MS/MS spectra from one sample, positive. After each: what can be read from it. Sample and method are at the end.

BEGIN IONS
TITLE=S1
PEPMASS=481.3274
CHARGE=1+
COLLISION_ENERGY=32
70.066 32 C4H8N+
72.081 51 C4H10N+
81.070 37 C6H9+
84.044 33 C4H6NO+
84.081 100 C5H10N+
86.095 31
110.071 59
120.080 27
140.071 41 C7H10NO2+
186.124 36
201.125 47
365.197 30 C20H29O6+ (loss of C6H16N2)
463.258 28
464.303 35
END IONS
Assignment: Ion formula C26H45N2O6+; adduct and structure open. This scan alone may not settle the call. The spectrum may be mixed. Retention time: 7.8 min.

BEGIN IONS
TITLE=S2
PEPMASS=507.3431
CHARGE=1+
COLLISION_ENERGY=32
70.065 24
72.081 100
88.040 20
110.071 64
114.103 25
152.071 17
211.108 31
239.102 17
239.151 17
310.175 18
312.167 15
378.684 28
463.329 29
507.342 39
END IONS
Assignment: Small ions: 152.071 C8H10NO2+, 114.103 C5H12N3+, 110.071 C5H8N3+, 88.040 C3H6NO2+, 72.081 C4H10N+, 70.065 C4H8N+. Often a marker: 110.071 (histidine immonium), 70.065 (proline immonium); isomers are possible. The spectrum may be mixed. Retention time: 7.8 min.

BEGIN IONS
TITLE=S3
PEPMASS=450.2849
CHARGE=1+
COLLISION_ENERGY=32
50.029 3
50.035 1
192.102 3 C11H14NO2+
193.111 1
206.117 5 C12H16NO2+
274.182 1
302.174 3 C18H24NO3+ (loss of C7H16O3)
320.185 5 C18H26NO4+ (loss of C7H14O2)
322.200 1
390.228 1 C22H32NO5+ (loss of C3H8O)
404.281 1 C24H38NO4+ (loss of CH2O2)
414.261 2
432.274 14 C25H38NO5+ (loss of H2O)
450.285 100 C25H40NO6+ (precursor)
END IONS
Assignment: Ion formula probably C25H40NO6+. Retention time: 7.8 min.

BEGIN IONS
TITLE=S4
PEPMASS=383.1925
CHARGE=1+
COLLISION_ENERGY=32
55.055 4 C4H7+
72.081 100 C4H10N+
87.055 9 C3H7N2O+
113.071 8 C5H9N2O+
152.071 4 C8H10NO2+
157.061 12 C6H9N2O3+
185.055 8 C7H9N2O4+ (loss of C10H18N2O2)
212.140 32 C10H18N3O2+ (loss of C7H9NO4)
239.103 14 C11H15N2O4+ (loss of C6H12N2O2)
240.135 16 C11H18N3O3+ (loss of C6H9NO3)
256.129 58 C11H18N3O4+ (loss of C6H9NO2)
284.124 38 C12H18N3O5+ (loss of C5H9NO)
355.196 3
END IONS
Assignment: Ion formula probably C17H27N4O6+. Retention time: 7.8 min.

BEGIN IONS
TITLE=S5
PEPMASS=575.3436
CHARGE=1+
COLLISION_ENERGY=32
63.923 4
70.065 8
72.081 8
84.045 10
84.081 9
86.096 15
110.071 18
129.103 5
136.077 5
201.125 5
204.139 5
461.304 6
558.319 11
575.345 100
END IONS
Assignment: Mass differences fit NH3 to 558.319. Small ions: 129.103 C6H13N2O+, 110.071 C5H8N3+, 86.096 C5H12N+, 84.081 C5H10N+, 84.045 C4H6NO+, 72.081 C4H10N+, 70.065 C4H8N+. Often a marker: 110.071 (histidine immonium), 86.096 (leucine or isoleucine immonium), 84.081 (lysine or pipecolate immonium); isomers are possible. Retention time: 7.8 min.

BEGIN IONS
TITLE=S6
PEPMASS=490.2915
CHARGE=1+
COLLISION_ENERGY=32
81.070 4
93.070 6 C7H9+
95.060 13 C5H7N2+
110.071 26 C5H8N3+
112.087 3
122.071 12 C6H8N3+
138.103 22 C7H12N3+
156.077 6 C6H10N3O2+
164.082 8 C8H10N3O+
318.217 17 C18H28N3O2+ (loss of C8H12O4)
428.292 8 C25H38N3O3+ (loss of CH2O3)
446.301 100 C25H40N3O4+ (loss of CO2)
490.291 68 C26H40N3O6+ (precursor)
END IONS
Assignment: Likely formula C26H39N3O6 ([M+H]+, ion C26H40N3O6+). Likely class: Carboxylic acids and derivatives. This scan alone may not settle the call. Retention time: 7.8 min.

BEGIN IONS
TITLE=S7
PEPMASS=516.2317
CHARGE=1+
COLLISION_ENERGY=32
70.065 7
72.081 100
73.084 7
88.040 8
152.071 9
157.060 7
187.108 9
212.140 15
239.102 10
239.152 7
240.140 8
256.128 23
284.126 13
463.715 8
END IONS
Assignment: Small ions: 152.071 C8H10NO2+, 88.040 C3H6NO2+, 72.081 C4H10N+, 70.065 C4H8N+. The spectrum may be mixed. Retention time: 7.8 min.

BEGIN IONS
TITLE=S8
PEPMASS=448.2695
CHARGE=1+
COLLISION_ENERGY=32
84.081 1 C5H10N+
110.072 2
112.057 1
146.097 2 C10H12N+
191.094 2
192.102 16 C11H14NO2+
193.110 5 C11H15NO2+•
206.118 28 C12H16NO2+
318.170 1 C18H24NO4+ (loss of C7H14O2)
321.196 2
386.254 1
404.263 2
430.259 7 C25H36NO5+ (loss of H2O)
448.269 100 C25H38NO6+ (precursor)
END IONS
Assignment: Ion formula probably C25H38NO6+. Retention time: 7.8 min.

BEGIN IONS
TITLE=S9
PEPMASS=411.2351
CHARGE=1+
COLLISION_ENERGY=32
110.071 1
393.225 19 C20H34NaO6+ (loss of H2O)
411.236 100 C20H36NaO7+ (precursor)
END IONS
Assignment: Likely formula C20H36O7 ([M+Na]+, ion C20H36NaO7+). This scan alone may not settle the call. Retention time: 7.9 min.

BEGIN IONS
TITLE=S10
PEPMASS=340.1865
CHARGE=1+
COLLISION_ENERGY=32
70.065 28 C4H8N+
81.070 7 C6H9+
84.044 7 C4H6NO+
86.097 17 C5H12N+
112.087 4 C5H10N3+
116.071 100 C5H10NO2+
197.129 19 C10H17N2O2+ (loss of C6H9NO3)
295.831 7
296.165 4
301.837 5
302.167 4
314.182 7
333.862 14
334.196 5
END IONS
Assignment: [M+H]+ of C16H25N3O5; a weak lead is CCC(C)C(NC(=O)C1CCC(=O)N1)C(=O)N1CCCC1C(=O)O or something close to it. The spectrum may be mixed. Retention time: 7.9 min.
Possible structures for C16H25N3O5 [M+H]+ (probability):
- 0.56 CCC(C)C(NC(=O)C1CCC(=O)N1)C(=O)N1CCCC1C(=O)O
- 0.11 CC(C)CC(NC(=O)C1CCC(=O)N1)C(=O)N1CCCC1C(=O)O
- 0.33 something else

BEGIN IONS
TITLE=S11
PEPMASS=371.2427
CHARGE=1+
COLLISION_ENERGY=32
81.070 30 C6H9+
101.059 24 C5H9O2+
105.070 34 C8H9+
131.086 28 C10H11+
143.086 24 C11H11+
145.102 22 C11H13+
157.102 27 C12H13+
171.117 33 C13H15+
183.116 26 C14H15+ (loss of C6H20O6)
261.184 28 C17H25O2+ (loss of C3H10O4)
281.190 24 C20H25O+ (loss of H10O5)
299.202 100 C20H27O2+ (loss of H8O4)
317.211 72 C20H29O3+ (loss of 3 H2O)
335.225 60
END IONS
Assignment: [M+H]+ of C20H34O6; a weak lead is 15(R),19(R)-hydroxy Prostaglandin F2-alpha, CC(O)CCCC(O)C=CC1C(O)CC(O)C1CC=CCCCC(=O)O or something close to it. Retention time: 7.9 min.

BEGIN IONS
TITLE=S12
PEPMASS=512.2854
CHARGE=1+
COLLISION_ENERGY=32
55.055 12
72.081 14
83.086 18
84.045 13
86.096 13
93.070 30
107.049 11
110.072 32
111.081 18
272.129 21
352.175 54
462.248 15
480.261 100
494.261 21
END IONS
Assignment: Mass differences fit CH4O to 480.261. Small ions: 111.081 C7H11O+, 110.072 C5H8N3+, 107.049 C7H7O+, 93.070 C7H9+, 86.096 C5H12N+, 84.045 C4H6NO+, 83.086 C6H11+, 72.081 C4H10N+, 55.055 C4H7+. Often a marker: 110.072 (histidine immonium); isomers are possible. Retention time: 7.9 min.

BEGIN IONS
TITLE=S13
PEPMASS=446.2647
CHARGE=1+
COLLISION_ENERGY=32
95.061 12 C5H7N2+
110.071 12 C5H8N3+
131.086 5 C10H11+
288.170 6 C16H22N3O2+ (loss of C8H14O3)
308.222 5 C18H30NO3+ (loss of C6H6N2O2)
402.275 100 C23H36N3O3+ (loss of CO2)
446.263 45 C24H36N3O5+ (precursor)
END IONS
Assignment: Ion formula probably C24H36N3O5+. Retention time: 7.9 min.

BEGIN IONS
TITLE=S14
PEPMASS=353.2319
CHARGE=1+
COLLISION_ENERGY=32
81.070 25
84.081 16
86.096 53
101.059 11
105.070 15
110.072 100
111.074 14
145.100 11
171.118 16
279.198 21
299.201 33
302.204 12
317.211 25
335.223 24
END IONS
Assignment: Mass differences fit 2 H2O to 317.211, 3 H2O to 299.201. Small ions: 171.118 C13H15+, 110.072 C5H8N3+, 105.070 C8H9+, 86.096 C5H12N+, 84.081 C5H10N+, 81.070 C6H9+. Often a marker: 110.072 (histidine immonium), 86.096 (leucine or isoleucine immonium), 84.081 (lysine or pipecolate immonium); isomers are possible. Retention time: 7.9 min.

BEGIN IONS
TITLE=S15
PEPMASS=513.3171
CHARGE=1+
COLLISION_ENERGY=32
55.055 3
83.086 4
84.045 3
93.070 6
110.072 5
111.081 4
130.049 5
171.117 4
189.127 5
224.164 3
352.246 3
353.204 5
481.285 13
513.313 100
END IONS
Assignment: Small ions: 171.117 C13H15+, 130.049 C5H8NO3+, 111.081 C7H11O+, 93.070 C7H9+, 84.045 C4H6NO+, 83.086 C6H11+, 55.055 C4H7+. Often a marker: 84.045 (glutamate or glutamine fragment); isomers are possible. Retention time: 7.9 min.

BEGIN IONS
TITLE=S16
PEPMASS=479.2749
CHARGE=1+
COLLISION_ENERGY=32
81.070 65 C6H9+
84.081 100 C5H10N+
99.080 30 C6H11O+
129.068 38
130.050 35 C5H8NO3+
199.111 73 C14H15O+
217.124 47
220.095 49
234.149 47 C14H20NO2+
236.115 30 C12H16N2O3+•
346.164 28 C19H24NO5+ (loss of C6H15NO2)
363.190 97
434.289 65
461.286 53
END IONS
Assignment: Ion formula probably C25H39N2O7+. This ion alone may not settle the call. Retention time: 7.9 min.

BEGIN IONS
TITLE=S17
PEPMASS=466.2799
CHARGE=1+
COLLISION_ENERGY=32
70.065 12 C4H8N+
72.081 19 C4H10N+
74.060 25 C3H8NO+
84.045 13 C4H6NO+
102.055 9 C4H8NO2+
118.086 14 C5H12NO2+
130.065 8 C9H8N+
140.070 11 C7H10NO2+
159.092 30
203.103 30
208.133 8 C12H18NO2+
231.098 13
394.206 11
466.280 100 C25H40NO7+ (precursor)
END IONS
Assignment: Ion formula probably C25H40NO7+. This ion alone may not settle the call. Retention time: 7.9 min.

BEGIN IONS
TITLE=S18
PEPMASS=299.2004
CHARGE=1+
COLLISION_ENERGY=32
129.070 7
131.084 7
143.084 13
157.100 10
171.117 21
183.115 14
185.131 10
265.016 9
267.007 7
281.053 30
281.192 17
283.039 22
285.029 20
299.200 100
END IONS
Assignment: Ion formula C20H27O2+; adduct and structure open. This scan alone may not settle the call. Retention time: 7.9 min.

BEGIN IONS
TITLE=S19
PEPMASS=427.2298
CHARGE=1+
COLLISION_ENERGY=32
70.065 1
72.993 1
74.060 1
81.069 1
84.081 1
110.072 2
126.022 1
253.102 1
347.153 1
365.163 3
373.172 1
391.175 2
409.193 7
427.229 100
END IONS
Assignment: Small ions: 110.072 C5H8N3+, 84.081 C5H10N+, 81.069 C6H9+, 74.060 C3H8NO+, 70.065 C4H8N+. Often a marker: 110.072 (histidine immonium), 84.081 (lysine or pipecolate immonium); isomers are possible. The spectrum may be mixed. Retention time: 7.9 min.

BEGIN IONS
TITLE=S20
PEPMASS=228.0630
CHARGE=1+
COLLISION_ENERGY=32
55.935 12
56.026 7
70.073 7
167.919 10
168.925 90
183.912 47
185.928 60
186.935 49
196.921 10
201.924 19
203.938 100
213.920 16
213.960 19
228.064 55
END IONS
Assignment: Reads as inorganic or metal-containing ion. Retention time: 7.9 min.

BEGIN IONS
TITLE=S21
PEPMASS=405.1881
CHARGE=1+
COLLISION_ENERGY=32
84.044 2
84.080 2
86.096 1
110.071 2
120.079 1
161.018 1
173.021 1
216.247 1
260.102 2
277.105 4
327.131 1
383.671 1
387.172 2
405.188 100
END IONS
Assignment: Small ions: 110.071 C5H8N3+, 86.096 C5H12N+, 84.080 C5H10N+, 84.044 C4H6NO+. Often a marker: 110.071 (histidine immonium), 86.096 (leucine or isoleucine immonium), 84.080 (lysine or pipecolate immonium); isomers are possible. Retention time: 7.9 min.

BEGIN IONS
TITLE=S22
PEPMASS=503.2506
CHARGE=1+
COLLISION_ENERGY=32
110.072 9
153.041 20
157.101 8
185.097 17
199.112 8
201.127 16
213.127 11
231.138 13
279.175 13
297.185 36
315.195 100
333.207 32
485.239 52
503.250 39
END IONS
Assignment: Ranked ion formulas (unconfirmed): C25H35N4O7+ 0.44. Mass differences fit H2O to 485.239. Small ions: 157.101 C12H13+, 110.072 C5H8N3+. Retention time: 7.9 min.

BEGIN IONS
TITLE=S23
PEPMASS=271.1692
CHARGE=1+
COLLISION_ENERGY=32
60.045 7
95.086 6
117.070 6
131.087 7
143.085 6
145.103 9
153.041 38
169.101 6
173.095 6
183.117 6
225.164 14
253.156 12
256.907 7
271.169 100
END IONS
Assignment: Ion formula probably C18H23O2+. Retention time: 7.9 min.

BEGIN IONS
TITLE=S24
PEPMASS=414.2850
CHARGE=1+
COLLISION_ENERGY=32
56.050 17
72.044 11
72.081 12
74.060 39
84.044 42
86.096 43
102.055 9
110.071 100
114.055 14
132.102 10
140.071 10
159.092 10
203.101 13
396.275 62 C22H38NO5+ (loss of H2O)
END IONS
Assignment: Ion formula probably C22H40NO6+. This spectrum alone may not be enough to confirm it. Retention time: 7.9 min.

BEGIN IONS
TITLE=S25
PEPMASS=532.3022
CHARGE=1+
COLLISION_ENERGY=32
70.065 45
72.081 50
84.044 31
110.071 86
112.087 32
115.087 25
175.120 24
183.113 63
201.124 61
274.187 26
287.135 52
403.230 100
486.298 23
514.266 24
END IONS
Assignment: Mass differences fit CH2O2 to 486.298. Small ions: 115.087 C5H11N2O+, 112.087 C5H10N3+, 110.071 C5H8N3+, 84.044 C4H6NO+, 72.081 C4H10N+, 70.065 C4H8N+. Often a marker: 110.071 (histidine immonium), 84.044 (glutamate or glutamine fragment), 70.065 (proline immonium); isomers are possible. Retention time: 8.0 min.

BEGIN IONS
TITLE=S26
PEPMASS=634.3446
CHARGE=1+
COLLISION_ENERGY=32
72.081 16 C4H10N+
84.044 19 C4H6NO+
84.081 15 C5H10N+
86.096 100 C5H12N+
101.071 14 C4H9N2O+
102.055 7 C4H8NO2+
110.071 27 C5H8N3+
116.071 8 C5H10NO2+
120.081 60 C8H10N+
129.102 20 C6H13N2O+
136.073 15
233.165 22 C14H21N2O+
294.119 18
616.332 16 C31H46N5O8+ (loss of H2O)
END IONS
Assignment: Ion formula probably C31H48N5O9+. This spectrum alone may not be enough to confirm it. The spectrum may be mixed. Retention time: 8.0 min.

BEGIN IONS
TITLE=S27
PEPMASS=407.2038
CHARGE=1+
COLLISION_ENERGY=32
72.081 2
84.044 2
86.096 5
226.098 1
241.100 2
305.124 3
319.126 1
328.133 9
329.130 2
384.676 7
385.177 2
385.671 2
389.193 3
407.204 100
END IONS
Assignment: Mass differences fit H2O to 389.193. Small ions: 86.096 C5H12N+, 84.044 C4H6NO+, 72.081 C4H10N+. Often a marker: 86.096 (leucine or isoleucine immonium), 84.044 (glutamate or glutamine fragment); isomers are possible. Retention time: 8.0 min.

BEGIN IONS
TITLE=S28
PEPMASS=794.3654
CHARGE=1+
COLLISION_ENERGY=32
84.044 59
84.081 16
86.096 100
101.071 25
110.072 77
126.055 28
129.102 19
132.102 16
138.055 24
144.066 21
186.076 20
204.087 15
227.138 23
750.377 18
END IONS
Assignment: Small ions: 144.066 C6H10NO3+, 138.055 C7H8NO2+, 132.102 C6H14NO2+, 129.102 C6H13N2O+, 126.055 C6H8NO2+, 110.072 C5H8N3+, 101.071 C4H9N2O+, 86.096 C5H12N+, 84.081 C5H10N+, 84.044 C4H6NO+. Often a marker: 110.072 (histidine immonium), 86.096 (leucine or isoleucine immonium), 84.081 (lysine or pipecolate immonium); isomers are possible. The spectrum may be mixed. Retention time: 8.0 min.

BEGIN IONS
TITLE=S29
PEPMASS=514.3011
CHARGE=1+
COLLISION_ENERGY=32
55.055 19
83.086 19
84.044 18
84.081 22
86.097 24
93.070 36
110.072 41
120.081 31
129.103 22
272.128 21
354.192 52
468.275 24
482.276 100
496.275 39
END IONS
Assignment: Mass differences fit CH4O to 482.276. Small ions: 120.081 C8H10N+, 93.070 C7H9+, 86.097 C5H12N+, 84.081 C5H10N+, 84.044 C4H6NO+, 83.086 C6H11+, 55.055 C4H7+. Often a marker: 120.081 (phenylalanine immonium), 86.097 (leucine or isoleucine immonium), 84.081 (lysine or pipecolate immonium); isomers are possible. Retention time: 8.0 min.

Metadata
Sample origin: Homo sapiens
Instrument: Thermo Q Exactive HF-X Orbitrap
Study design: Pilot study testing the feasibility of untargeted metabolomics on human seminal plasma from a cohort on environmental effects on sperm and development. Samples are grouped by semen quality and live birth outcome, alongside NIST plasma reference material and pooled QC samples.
Material: seminal plasma
Clinical group: low semen quality
Birth outcome: Not-live birth
Sample: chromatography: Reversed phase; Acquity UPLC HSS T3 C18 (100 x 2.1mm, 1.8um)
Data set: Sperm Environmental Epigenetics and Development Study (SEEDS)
